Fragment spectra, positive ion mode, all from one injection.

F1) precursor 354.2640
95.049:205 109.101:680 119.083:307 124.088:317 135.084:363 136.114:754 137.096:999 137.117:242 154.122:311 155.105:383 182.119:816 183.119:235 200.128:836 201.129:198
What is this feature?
The ion is C20H36NO4+. Retention 412 s.

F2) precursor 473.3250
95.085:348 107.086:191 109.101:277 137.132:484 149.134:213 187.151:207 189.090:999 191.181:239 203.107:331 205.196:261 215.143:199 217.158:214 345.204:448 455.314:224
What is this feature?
Tentative composition C29H45O5+. Retention 401 s.
Peaks:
  95.085 = C7H11+
  107.086 = C8H11+
  109.101 = C8H13+
  137.132 = C10H17+
  189.090 = C12H13O2+
  203.107 = C13H15O2+
  215.143 = C15H19O+
  217.158 = C15H21O+
  345.204 = C21H29O4+
  455.314 = C29H43O4+ (loss of H2O)

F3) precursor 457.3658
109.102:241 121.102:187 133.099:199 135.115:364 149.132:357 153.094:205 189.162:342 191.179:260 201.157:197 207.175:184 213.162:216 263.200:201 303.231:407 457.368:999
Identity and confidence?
The ion is C30H49O3+. Retention 394 s.

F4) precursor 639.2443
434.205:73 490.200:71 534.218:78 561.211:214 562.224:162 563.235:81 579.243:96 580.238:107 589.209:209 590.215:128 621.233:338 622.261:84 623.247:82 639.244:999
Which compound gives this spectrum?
C35H35N4O8+; most likely C35H34N4O8 as [M+H]+. No structure assigned. Retention 400 s.
Peaks:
  490.200 = C32H28NO4+
  561.211 = C33H29N4O5+ (loss of C2H6O3)
  589.209 = C34H29N4O6+ (loss of CH6O2)
  590.215 = C34H30N4O6+•
  621.233 = C35H33N4O7+ (loss of H2O)
  639.244 = precursor

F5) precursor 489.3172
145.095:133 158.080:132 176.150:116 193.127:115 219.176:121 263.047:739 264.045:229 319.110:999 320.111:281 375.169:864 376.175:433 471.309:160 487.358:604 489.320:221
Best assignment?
Formula: undetermined. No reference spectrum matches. Retention 406 s.

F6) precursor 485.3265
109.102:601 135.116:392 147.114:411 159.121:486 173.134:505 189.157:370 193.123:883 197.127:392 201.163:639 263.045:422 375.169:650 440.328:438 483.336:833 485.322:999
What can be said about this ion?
By mass alone: 135.116 C10H15+. Formula: undetermined. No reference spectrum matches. Retention 415 s.

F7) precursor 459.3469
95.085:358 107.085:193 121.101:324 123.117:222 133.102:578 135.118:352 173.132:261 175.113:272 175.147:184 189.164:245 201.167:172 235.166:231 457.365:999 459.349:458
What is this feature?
The ion is C29H47O4+. Retention 379 s.

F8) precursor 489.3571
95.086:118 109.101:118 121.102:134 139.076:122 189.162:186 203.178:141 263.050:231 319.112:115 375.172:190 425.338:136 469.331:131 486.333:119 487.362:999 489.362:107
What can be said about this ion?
The ion is C30H49O5+. Retention 413 s.

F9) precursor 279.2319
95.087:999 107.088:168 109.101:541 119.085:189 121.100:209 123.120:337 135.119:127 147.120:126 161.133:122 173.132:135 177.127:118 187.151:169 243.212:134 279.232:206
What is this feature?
The ion is C18H31O2+. Retention 422 s.

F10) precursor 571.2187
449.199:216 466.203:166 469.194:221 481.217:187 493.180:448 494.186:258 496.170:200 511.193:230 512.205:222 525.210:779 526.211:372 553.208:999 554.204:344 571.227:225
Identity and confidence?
Mass differences fit H2O to 553.208. Candidate ion formulas, none certain: C26H34F3N4O5S+ (91% of fragment height). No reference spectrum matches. Retention 426 s.

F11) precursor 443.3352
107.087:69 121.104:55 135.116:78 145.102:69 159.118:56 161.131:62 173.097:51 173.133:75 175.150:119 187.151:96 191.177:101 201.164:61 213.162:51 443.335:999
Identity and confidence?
By mass alone: 173.133 C13H17+, 145.102 C11H13+, 135.116 C10H15+. Formula: undetermined. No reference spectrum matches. Retention 416 s.

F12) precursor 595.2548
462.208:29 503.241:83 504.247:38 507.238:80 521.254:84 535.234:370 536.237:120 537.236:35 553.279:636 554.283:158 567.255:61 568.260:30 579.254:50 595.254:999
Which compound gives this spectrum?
C34H35N4O6+; most likely C34H34N4O6 as [M+H]+. No structure assigned. Retention 418 s.

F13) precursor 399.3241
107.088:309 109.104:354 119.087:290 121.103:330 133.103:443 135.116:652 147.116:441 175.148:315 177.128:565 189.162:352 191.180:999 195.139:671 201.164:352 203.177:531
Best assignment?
Tentative composition C27H43O2+. This scan alone may not settle the call. Retention 408 s.

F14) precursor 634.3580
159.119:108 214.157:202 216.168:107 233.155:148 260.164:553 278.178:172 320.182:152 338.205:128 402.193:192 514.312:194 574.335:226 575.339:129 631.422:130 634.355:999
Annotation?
Mass differences fit C2H4O2 to 574.335. Formula: undetermined. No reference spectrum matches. Retention 418 s.

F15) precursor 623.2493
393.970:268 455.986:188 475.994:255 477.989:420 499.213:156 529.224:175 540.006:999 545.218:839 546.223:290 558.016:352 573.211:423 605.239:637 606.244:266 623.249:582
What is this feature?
C35H35N4O7+; most likely C35H34N4O7 as [M+H]+. No structure assigned. Retention 410 s.

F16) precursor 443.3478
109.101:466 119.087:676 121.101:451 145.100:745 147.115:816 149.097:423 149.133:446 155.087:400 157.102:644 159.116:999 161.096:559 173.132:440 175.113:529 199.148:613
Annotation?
Tentative composition C27H48NaO3+. This scan alone may not settle the call. Retention 411 s.

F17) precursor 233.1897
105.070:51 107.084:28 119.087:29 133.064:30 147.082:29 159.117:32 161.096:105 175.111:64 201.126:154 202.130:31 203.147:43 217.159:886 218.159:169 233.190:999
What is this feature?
C16H25O+; most likely C16H24O as [M+H]+. No structure assigned. This scan alone may not settle the call. Retention 395 s.
Peaks:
  105.070 = C8H9+
  161.096 = C11H13O+ (loss of C5H12)
  175.111 = C12H15O+ (loss of C4H10)
  217.159 = C15H21O+ (loss of CH4)
  233.190 = precursor

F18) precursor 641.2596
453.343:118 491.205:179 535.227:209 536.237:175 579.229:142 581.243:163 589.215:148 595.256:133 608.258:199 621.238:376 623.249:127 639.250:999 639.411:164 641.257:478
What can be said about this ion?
The ion is C35H37N4O8+. This scan alone may not settle the call. Retention 398 s.

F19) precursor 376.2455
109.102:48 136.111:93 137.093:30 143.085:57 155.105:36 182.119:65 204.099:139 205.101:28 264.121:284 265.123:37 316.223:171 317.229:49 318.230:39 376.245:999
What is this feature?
Tentative composition C20H35NNaO4+. Retention 411 s.
Peaks:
  109.102 = C8H13+
  137.093 = C7H14NaO+
  143.085 = C11H11+
  155.105 = C7H16NaO2+
  204.099 = C10H15NNaO2+
  264.121 = C12H19NNaO4+
  316.223 = C18H31NNaO2+ (loss of C2H4O2)
  376.245 = precursor

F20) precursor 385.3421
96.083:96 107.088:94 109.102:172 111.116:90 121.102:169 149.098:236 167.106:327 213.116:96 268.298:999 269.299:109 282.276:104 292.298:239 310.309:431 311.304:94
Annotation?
Tentative composition C22H45N2O3+. This scan alone may not settle the call. Retention 395 s.

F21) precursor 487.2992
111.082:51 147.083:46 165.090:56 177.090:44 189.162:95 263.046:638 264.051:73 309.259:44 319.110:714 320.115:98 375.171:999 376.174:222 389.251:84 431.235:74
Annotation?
C29H44O4P+; most likely C29H43O4P as [M+H]+. No structure assigned. This scan alone may not settle the call. Retention 408 s.
Structure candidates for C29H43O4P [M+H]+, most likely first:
  CC(C)(C)c1cc2c(c(C(C)(C)C)c1)OP(=O)(O)Oc1c(cc(C(C)(C)C)cc1C(C)(C)C)C2: 16%
  none of these: 84%
Peaks:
  263.046 = C13H12O4P+
  309.259 = C23H33+
  319.110 = C17H20O4P+
  375.171 = C21H28O4P+
  431.235 = C25H36O4P+ (loss of C4H8)

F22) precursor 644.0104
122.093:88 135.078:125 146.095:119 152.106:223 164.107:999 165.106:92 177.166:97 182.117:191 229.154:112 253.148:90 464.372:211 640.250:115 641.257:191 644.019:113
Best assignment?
Formula: undetermined. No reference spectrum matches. Retention 387 s.

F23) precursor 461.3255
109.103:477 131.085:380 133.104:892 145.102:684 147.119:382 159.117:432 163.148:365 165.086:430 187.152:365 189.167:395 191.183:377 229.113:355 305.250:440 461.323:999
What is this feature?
Tentative composition C28H45O5+. Much of the strong signal is not assigned to this ion. Retention 395 s.

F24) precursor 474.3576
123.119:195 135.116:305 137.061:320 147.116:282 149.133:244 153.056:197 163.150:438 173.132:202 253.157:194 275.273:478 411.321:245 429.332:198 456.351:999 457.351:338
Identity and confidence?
Tentative composition C29H48NO4+. This scan alone may not settle the call. Retention 396 s.

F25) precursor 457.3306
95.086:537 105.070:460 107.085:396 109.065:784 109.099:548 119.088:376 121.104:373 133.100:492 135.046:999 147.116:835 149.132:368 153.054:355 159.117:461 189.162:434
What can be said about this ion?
Tentative composition C29H45O4+. Retention 426 s.
Peaks:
  95.086 = C7H11+
  105.070 = C8H9+
  107.085 = C8H11+
  109.065 = C7H9O+
  133.100 = C10H13+
  147.116 = C11H15+
  149.132 = C11H17+
  153.054 = C8H9O3+
  159.117 = C12H15+

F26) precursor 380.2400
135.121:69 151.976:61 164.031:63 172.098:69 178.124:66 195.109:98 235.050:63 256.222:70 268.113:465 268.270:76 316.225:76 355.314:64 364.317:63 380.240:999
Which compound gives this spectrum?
Tentative composition C19H35NNaO5+. This scan alone may not settle the call. Retention 386 s.

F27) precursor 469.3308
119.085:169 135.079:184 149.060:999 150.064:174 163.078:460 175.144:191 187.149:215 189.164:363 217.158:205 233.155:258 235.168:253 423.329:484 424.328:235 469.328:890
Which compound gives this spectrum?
The ion is C30H45O4+. This scan alone may not settle the call. Retention 388 s.

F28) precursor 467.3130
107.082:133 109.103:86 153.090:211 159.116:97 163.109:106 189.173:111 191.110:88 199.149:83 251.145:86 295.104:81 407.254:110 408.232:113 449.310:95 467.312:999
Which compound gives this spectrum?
By mass alone: 159.116 C12H15+. Formula: undetermined. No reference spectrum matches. Retention 399 s.

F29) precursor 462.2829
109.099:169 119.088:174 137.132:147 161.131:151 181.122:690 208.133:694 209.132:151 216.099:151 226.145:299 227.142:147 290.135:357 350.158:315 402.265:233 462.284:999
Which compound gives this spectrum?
Tentative composition C24H41NNaO6+. This scan alone may not settle the call. Retention 410 s.
Peaks:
  137.132 = C10H17+
  181.122 = C11H17O2+
  208.133 = C12H18NO2+
  209.132 = C16H17+
  216.099 = C11H15NNaO2+
  227.142 = C14H20NaO+
  290.135 = C14H21NNaO4+
  350.158 = C16H25NNaO6+
  402.265 = C24H36NO4+ (loss of H5NaO2)
  462.284 = precursor

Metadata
Species: Atta texana
Acquired on: maXis
Extract: dichloromethane-methanol (2:1)
Setting: fungus garden layer B
Method: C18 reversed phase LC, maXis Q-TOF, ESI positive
Material: fungus garden
Study: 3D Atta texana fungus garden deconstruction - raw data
